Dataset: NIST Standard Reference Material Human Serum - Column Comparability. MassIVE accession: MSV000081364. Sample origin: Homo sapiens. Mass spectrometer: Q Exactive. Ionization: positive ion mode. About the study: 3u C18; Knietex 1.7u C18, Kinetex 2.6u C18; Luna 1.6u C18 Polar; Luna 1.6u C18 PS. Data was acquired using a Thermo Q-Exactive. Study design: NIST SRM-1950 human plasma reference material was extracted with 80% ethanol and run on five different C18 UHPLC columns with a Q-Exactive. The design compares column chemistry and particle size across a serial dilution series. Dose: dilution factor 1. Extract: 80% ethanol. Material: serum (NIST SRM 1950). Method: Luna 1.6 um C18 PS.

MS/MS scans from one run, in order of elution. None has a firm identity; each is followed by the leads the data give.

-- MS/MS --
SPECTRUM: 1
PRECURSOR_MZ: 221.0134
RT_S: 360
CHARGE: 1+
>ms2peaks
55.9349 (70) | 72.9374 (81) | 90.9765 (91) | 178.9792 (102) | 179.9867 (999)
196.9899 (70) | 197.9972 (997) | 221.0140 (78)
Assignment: Likely inorganic or metal-containing ion. (p = 0.80)

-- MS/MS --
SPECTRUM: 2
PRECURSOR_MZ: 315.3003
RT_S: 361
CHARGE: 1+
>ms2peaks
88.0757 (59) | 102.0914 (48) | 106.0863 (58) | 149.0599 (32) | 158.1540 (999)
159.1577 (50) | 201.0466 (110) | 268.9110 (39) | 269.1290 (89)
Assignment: The ion at 158.1540 would be the monomer if this is a proton-bound dimer. Low-mass fragments fit 158.1540 C9H20NO+, 106.0863 C4H12NO2+, 88.0757 C4H10NO+. Candidate ion formulas, none certain: C18H39N2O2+, score 0.42.

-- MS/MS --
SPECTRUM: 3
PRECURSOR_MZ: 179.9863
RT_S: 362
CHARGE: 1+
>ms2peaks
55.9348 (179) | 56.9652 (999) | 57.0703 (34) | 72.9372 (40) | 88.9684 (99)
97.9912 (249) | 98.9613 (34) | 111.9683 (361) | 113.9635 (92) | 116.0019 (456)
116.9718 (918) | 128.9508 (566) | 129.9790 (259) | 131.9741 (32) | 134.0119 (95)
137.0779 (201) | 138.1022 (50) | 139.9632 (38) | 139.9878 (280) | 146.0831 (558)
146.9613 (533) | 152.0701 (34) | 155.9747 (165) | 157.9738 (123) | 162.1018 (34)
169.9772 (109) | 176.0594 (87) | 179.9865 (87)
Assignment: Likely inorganic or metal-containing ion. (p = 0.80)

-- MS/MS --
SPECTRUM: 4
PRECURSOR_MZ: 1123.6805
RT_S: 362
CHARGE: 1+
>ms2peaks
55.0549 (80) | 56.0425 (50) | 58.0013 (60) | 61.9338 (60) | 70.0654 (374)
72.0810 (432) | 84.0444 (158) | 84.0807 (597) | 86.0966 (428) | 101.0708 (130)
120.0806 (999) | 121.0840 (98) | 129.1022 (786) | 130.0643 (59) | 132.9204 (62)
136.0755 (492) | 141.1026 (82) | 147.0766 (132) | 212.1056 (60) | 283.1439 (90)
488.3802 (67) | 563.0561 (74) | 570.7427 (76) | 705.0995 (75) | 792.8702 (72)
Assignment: Low-mass fragments fit 147.0766 C5H11N2O3+, 141.1026 C7H13N2O+, 136.0755 C8H10NO+, 130.0643 C9H8N+, 129.1022 C6H13N2O+, 120.0806 C8H10N+, 101.0708 C4H9N2O+, 86.0966 C5H12N+, 84.0807 C5H10N+, 84.0444 C4H6NO+, 72.0810 C4H10N+, 70.0654 C4H8N+, 55.0549 C4H7+.

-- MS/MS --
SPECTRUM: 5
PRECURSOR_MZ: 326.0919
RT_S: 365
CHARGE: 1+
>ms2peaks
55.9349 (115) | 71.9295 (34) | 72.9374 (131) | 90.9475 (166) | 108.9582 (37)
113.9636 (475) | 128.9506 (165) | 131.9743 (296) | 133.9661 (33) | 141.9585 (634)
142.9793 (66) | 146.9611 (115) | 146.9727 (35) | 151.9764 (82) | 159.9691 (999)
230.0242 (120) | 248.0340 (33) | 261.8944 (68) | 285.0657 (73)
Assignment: Likely iron adduct ion: FeC13H22N2O4+. (p = 0.88)

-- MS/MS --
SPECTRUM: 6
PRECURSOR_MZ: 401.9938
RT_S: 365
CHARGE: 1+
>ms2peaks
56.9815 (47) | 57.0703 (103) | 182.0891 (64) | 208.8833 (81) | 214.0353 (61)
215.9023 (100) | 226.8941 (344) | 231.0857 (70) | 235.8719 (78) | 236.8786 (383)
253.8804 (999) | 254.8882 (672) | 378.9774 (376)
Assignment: Likely inorganic or metal-containing ion. (p = 0.65)

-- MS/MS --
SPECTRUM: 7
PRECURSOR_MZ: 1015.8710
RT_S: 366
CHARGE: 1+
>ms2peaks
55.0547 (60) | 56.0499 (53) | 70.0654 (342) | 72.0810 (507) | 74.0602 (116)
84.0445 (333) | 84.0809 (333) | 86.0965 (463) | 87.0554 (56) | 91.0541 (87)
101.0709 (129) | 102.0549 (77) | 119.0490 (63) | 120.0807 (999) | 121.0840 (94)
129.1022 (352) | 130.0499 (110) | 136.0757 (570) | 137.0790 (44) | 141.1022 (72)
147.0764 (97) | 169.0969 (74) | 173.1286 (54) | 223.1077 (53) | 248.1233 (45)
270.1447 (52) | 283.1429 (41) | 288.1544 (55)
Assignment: Low-mass fragments fit 173.1286 C8H17N2O2+, 147.0764 C5H11N2O3+, 141.1022 C7H13N2O+, 136.0757 C8H10NO+, 130.0499 C5H8NO3+, 129.1022 C6H13N2O+, 120.0807 C8H10N+, 102.0549 C4H8NO2+, 101.0709 C4H9N2O+, 91.0541 C7H7+, 87.0554 C3H7N2O+, 86.0965 C5H12N+, 84.0809 C5H10N+, 84.0445 C4H6NO+, 74.0602 C3H8NO+, 72.0810 C4H10N+, 70.0654 C4H8N+, 56.0499 C3H6N+, 55.0547 C4H7+.

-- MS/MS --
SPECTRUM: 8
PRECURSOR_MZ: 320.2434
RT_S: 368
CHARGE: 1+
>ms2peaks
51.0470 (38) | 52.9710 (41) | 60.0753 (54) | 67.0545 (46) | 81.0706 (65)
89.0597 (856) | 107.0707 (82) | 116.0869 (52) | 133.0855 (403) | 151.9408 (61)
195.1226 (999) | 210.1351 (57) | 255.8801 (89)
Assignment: Likely formula C16H30O5 ([M+NH4]+, ion C16H34NO5+). (p = 0.85).
Possible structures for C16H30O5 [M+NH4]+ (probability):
2-[2-[2-(2-octa-2,7-dienoxyethoxy)ethoxy]ethoxy]ethanol, C=CCCCC=CCOCCOCCOCCOCCO, p=18%
OCCOCCOCCOCCOC1CCC=CCCC1 (in silico), p=4%
not listed, p=78%
Peaks:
m/z 195.1226 C8H19O5+
m/z 133.0855 C6H13O3+
m/z 107.0707 C4H11O3+
m/z 89.0597 C4H9O2+
m/z 81.0706 C6H9+
m/z 67.0545 C5H7+

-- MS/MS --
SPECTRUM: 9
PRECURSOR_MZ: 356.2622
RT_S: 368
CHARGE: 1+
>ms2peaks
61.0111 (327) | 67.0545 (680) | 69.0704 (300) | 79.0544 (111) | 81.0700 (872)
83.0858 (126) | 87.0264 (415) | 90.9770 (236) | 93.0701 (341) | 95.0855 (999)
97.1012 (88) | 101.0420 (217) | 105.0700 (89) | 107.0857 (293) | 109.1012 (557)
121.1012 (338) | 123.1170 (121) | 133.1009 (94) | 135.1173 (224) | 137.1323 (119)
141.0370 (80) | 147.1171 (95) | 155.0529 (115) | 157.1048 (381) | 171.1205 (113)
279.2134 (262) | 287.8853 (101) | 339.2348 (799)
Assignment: Precursor loses NH3 to 339.2348. Candidate ion formulas, none certain: C20H38NO2S+, score 0.75. If C20H38NO2S+: assigned ions: 339.2348 C20H35O2S+, 279.2134 C18H31S+, 171.1205 C10H19S+, 157.1048 C9H17S+, 155.0529 C8H11OS+, 147.1171 C11H15+, 141.0370 C7H9OS+, 137.1323 C10H17+, 135.1173 C10H15+, 133.1009 C10H13+, 123.1170 C9H15+, 121.1012 C9H13+, 109.1012 C8H13+, 107.0857 C8H11+, 105.0700 C8H9+, 101.0420 C5H9S+, 97.1012 C7H13+, 95.0855 C7H11+, 93.0701 C7H9+, 87.0264 C4H7S+, 83.0858 C6H11+, 81.0700 C6H9+, 79.0544 C6H7+, 69.0704 C5H9+, 67.0545 C5H7+, 61.0111 C2H5S+.

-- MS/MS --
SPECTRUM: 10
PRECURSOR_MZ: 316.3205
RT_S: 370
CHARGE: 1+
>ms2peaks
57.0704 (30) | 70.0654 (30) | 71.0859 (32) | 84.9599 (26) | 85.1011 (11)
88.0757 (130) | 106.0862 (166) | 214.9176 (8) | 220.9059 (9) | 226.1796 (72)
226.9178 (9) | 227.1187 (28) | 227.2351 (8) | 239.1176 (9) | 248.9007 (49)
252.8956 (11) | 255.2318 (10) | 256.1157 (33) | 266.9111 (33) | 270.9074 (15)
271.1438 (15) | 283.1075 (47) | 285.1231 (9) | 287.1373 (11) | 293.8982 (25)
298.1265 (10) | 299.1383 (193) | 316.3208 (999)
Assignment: Likely formula C19H41NO2 ([M+H]+, ion C19H42NO2+).

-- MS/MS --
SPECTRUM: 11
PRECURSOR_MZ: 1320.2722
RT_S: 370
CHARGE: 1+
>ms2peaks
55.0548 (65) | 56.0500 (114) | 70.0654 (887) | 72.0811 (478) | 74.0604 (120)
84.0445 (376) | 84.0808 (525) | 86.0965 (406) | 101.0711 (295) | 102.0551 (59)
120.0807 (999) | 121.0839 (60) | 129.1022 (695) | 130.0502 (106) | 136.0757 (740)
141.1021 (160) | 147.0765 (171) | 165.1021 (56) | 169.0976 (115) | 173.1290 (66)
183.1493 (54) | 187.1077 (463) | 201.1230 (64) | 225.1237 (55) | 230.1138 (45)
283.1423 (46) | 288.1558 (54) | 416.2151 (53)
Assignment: Low-mass fragments fit 165.1021 C9H13N2O+, 147.0765 C5H11N2O3+, 141.1021 C7H13N2O+, 136.0757 C8H10NO+, 130.0502 C5H8NO3+, 129.1022 C6H13N2O+, 120.0807 C8H10N+, 102.0551 C4H8NO2+, 101.0711 C4H9N2O+, 86.0965 C5H12N+, 84.0808 C5H10N+, 84.0445 C4H6NO+, 74.0604 C3H8NO+, 72.0811 C4H10N+, 70.0654 C4H8N+, 56.0500 C3H6N+, 55.0548 C4H7+.

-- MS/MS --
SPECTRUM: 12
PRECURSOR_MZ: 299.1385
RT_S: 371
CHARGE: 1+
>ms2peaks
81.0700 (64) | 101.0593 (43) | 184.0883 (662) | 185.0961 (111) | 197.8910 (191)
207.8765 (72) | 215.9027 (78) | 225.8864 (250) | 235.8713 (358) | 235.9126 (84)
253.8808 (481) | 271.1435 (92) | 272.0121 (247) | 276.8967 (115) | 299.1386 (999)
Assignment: Precursor loses CO to 271.1435. Low-mass fragments fit 81.0700 C6H9+.

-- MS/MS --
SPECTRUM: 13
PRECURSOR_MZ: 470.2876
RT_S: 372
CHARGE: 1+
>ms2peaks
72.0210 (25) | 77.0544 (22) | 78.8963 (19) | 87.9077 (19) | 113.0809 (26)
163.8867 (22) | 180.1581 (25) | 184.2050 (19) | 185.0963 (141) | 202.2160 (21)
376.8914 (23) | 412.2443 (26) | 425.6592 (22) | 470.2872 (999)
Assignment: Likely formula C26H41NO5 ([M+Na]+, ion C26H41NNaO5+). Class: Steroids and steroid derivatives. Another ion of the same compound would help confirm this. (p = 0.82).
Peaks:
m/z 470.2872 C26H41NNaO5+ precursor
m/z 412.2443 C23H35NNaO4+ (loss of C3H6O)
m/z 202.2160 C12H28NO+
m/z 185.0963 C13H13O+
m/z 184.2050 C12H26N+

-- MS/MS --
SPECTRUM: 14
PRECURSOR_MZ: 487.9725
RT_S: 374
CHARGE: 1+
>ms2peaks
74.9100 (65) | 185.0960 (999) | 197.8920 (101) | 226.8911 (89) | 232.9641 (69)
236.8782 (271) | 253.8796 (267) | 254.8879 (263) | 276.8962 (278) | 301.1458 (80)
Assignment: Likely inorganic or metal-containing ion. (p = 0.65)

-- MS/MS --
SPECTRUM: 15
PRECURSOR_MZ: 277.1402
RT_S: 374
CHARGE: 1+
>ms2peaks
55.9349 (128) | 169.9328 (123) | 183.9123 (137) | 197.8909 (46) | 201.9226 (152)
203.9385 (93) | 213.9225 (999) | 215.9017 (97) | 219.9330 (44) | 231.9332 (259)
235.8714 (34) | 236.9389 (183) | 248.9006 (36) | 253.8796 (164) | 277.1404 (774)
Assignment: Likely inorganic or metal-containing ion. This scan alone may not settle the call. (p = 0.78)
